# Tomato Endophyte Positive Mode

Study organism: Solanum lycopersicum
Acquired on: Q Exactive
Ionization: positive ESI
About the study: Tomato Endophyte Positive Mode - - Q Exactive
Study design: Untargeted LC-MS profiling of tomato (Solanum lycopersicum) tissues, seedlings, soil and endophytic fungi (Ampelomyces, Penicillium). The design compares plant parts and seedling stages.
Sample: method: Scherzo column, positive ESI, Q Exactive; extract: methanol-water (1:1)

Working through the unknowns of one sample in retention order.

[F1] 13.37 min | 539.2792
+++, > 50 %: [81.0701 [C6H9+]]
++, 15–50 %: [83.0858 [C6H11+]	85.0650 [C5H9O+]	127.1119 [C8H15O+]	493.2371 [C25H37N2O6S+]	521.2691 [C27H41N2O6S+]]
+, ≤ 15 %: [79.0545 [C6H7+]	99.0806 [C6H11O+]	116.0167 [C4H6NOS+]	264.1053 [C14H18NO2S+]	310.1469 [C16H24NO3S+]	322.1472 [C17H24NO3S+]	344.1689 [C20H26NO2S+]	367.1325 [C17H23N2O5S+]	390.2110 [C22H32NO3S+]	413.1747 [C19H29N2O6S+]	419.2002 [C22H31N2O4S+]	447.1880	447.3450	465.2429 [C24H37N2O5S+]	475.2260 [C25H35N2O5S+]	539.2760 [C27H43N2O7S+ precursor]]
Ion formula probably C27H43N2O7S+. Estimated probability 0.56.

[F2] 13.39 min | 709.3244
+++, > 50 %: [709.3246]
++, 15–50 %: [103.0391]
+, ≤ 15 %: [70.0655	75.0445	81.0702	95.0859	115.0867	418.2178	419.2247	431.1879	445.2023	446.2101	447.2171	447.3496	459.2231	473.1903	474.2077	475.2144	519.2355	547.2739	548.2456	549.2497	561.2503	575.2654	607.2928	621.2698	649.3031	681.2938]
Neutral losses: C2H4O2 to 649.3031. By mass alone: 115.0867 C5H11N2O+, 103.0391 C4H7O3+, 95.0859 C7H11+, 75.0445 C3H7O2+.

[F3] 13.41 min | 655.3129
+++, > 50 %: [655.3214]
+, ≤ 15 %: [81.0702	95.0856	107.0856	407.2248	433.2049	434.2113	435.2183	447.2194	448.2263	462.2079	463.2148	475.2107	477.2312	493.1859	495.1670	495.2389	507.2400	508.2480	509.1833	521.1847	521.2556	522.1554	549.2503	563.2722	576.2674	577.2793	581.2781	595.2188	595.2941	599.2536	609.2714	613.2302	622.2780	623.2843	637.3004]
Neutral losses: C2H6O to 609.2714. By mass alone: 107.0856 C8H11+, 95.0856 C7H11+, 81.0702 C6H9+.

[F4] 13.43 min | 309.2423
+++, > 50 %: [81.0702 [C6H9+]	93.0701 [C7H9+]	179.1434 [C12H19O+]	277.2163 [C18H29O2+]]
++, 15–50 %: [71.0860 [C5H11+]	79.0546 [C6H7+]	91.0544 [C7H7+]	95.0857 [C7H11+]	99.0806 [C6H11O+]	105.0701 [C8H9+]	107.0857 [C8H11+]	109.1014 [C8H13+]	119.0857 [C9H11+]	121.1014 [C9H13+]	133.1015 [C10H13+]	135.1171 [C10H15+]	149.1328 [C11H17+]	151.1122 [C10H15O+]]
+, ≤ 15 %: [83.0494 [C5H7O+]	83.0858 [C6H11+]	95.0494 [C6H7O+]	97.0650 [C6H9O+]	97.1012 [C7H13+]	107.0492 [C7H7O+]	125.0963 [C8H13O+]	131.0859 [C10H11+]	137.0963 [C9H13O+]	145.1015 [C11H13+]	147.1173 [C11H15+]	159.1172 [C12H15+]	161.1329 [C12H17+]	163.1120 [C11H15O+]	187.1484	241.1963 [C18H25+]	259.2061 [C18H27O+]	309.2436 [C19H33O3+ precursor]]
A weak lead: FA 18:3;O methyl ester, C19H32O3, [M+H]+. Estimated probability 0.64.

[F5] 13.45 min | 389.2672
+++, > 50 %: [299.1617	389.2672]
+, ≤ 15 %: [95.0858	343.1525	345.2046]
Ion formula probably C22H38NaO4+. A better scan would help confirm this.

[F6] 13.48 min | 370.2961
+++, > 50 %: [275.2008 [C18H27O2+]]
++, 15–50 %: [79.0545 [C6H7+]	81.0702 [C6H9+]	83.0858 [C6H11+]	91.0544 [C7H7+]	93.0701 [C7H9+]	95.0494 [C6H7O+]	95.0857 [C7H11+]	105.0701 [C8H9+]	107.0857 [C8H11+]	109.0650 [C7H9O+]	109.1014 [C8H13+]	119.0858 [C9H11+]	121.1013 [C9H13+]	131.0857 [C10H11+]	133.1014 [C10H13+]	145.1015 [C11H13+]	147.1170 [C11H15+]	149.0965 [C10H13O+]	159.1174 [C12H15+]	163.1123 [C11H15O+]	257.1903 [C18H25O+]	307.2263 [C19H31O3+]]
+, ≤ 15 %: [97.0650 [C6H9O+]	107.0495 [C7H7O+]	111.0807 [C7H11O+]	117.0697 [C9H9+]	123.0808 [C8H11O+]	135.1174 [C10H15+]	149.1330 [C11H17+]	161.1330 [C12H17+]	173.1332 [C13H17+]	177.1279 [C12H17O+]	229.1953	239.1810	321.2432 [C20H33O3+]]
Ion C21H40NO4+, likely [M+NH4]+ of C21H36O4; structure open. Estimated probability 0.74.

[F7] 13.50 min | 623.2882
+++, > 50 %: [623.2889 [C36H39N4O6+ precursor]]
++, 15–50 %: [563.2678]
+, ≤ 15 %: [81.0702 [C6H9+]	417.2094	419.2260 [C30H29NO+•]	431.2354	433.2031	443.1861	445.2008 [C28H29O5+]	446.2117 [C31H28NO2+]	447.2198	449.2386	458.2135 [C32H28NO2+]	459.2222	462.2095	463.2134	473.2377	475.2123	476.2222 [C32H30NO3+]	477.2308	489.2343	491.2128 [C35H27N2O+]	521.2222	533.2563 [C33H33N4O3+]	591.2665	593.2773 [C35H37N4O5+]	605.2756 [C36H37N4O5+]]
Ion C36H39N4O6+, likely [M+H]+ of C36H38N4O6; structure open. Class: Tetrapyrroles and derivatives. Estimated probability 0.93.

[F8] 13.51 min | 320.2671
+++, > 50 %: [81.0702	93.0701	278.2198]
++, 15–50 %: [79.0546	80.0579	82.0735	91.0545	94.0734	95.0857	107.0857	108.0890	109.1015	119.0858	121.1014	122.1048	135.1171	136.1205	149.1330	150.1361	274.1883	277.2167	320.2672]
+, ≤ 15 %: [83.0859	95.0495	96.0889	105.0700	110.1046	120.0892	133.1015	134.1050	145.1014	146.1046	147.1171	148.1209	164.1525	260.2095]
Composition C21H35O2+; not identified further. What was isolated is the M+1 isotope of that ion. Estimated probability 0.96.
